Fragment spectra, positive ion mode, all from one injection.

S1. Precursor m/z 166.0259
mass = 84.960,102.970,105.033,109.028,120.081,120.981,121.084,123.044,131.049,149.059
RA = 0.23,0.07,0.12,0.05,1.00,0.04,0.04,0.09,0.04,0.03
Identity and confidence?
No formula scored well. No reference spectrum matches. tR 24 s.

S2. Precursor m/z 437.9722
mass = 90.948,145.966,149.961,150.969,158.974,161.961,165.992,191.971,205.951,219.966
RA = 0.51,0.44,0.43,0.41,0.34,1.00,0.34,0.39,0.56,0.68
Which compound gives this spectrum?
Reads as inorganic or metal-containing ion. (p = 0.80). tR 26 s.

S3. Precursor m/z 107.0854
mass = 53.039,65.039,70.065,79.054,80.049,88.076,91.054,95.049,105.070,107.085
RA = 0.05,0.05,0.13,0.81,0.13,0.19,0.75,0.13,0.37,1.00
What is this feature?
Neutral losses: C2H4 to 79.054. By mass alone: 105.070 C8H9+, 91.054 C7H7+, 79.054 C6H7+, 65.039 C5H5+, 53.039 C4H5+. No formula scored well. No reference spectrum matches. tR 44 s.

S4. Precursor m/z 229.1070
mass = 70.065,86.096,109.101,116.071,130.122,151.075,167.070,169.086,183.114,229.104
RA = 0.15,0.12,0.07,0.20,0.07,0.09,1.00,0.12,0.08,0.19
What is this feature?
Neutral losses: C2H4O2 to 169.086. By mass alone: 109.101 C8H13+, 86.096 C5H12N+, 70.065 C4H8N+. No formula scored well. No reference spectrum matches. tR 45 s.

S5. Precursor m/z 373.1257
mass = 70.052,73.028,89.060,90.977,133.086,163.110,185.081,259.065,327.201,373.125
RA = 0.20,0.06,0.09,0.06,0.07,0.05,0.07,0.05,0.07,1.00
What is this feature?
By mass alone: 133.086 C6H13O3+, 89.060 C4H9O2+, 73.028 C3H5O2+. No formula scored well. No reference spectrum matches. tR 77 s.

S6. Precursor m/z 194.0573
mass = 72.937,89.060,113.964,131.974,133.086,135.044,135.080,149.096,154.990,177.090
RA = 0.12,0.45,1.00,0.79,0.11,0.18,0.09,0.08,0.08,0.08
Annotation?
By mass alone: 133.086 C6H13O3+, 89.060 C4H9O2+. No formula scored well. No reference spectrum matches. tR 79 s.

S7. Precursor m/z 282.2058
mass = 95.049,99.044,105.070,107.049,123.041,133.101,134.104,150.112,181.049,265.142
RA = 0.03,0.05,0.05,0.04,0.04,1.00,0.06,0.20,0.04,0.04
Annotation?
C16H28NO3+; most likely C16H27NO3 as [M+H]+. No structure assigned. (p = 0.83). tR 219 s.
Annotated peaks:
99.044: C5H7O2+ (C11H21NO lost)
105.070: C8H9+ (C8H19NO3 lost)
133.101: C10H13+ (C6H15NO3 lost)
150.112: C6H16NO3+ (C10H12 lost)

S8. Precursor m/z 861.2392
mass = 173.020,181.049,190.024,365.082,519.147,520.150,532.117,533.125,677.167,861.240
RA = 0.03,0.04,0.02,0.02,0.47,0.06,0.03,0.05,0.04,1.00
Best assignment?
Best ion formula, uncertain: C38H46NaO21+. Another ion of the same compound would help confirm this. (p = 0.61). tR 220 s.
Annotated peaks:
173.020: C8H6NaO3+
181.049: C9H9O4+
519.147: C23H28NaO12+
533.125: C23H26NaO13+
677.167: C29H34NaO17+ (C9H12O4 lost)
861.240: C38H46NaO21+ (precursor)

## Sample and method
Source given for the study: built environment
Mass spectrometer: Q Exactive
Study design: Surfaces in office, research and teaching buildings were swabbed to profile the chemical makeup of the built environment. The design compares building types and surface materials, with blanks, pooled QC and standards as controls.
Setting: research building
Extract: 50% ethanol
Method: C18 positive ESI Q Exactive Plus
Surface location: water_fountain
Material: metal surface swab
Project: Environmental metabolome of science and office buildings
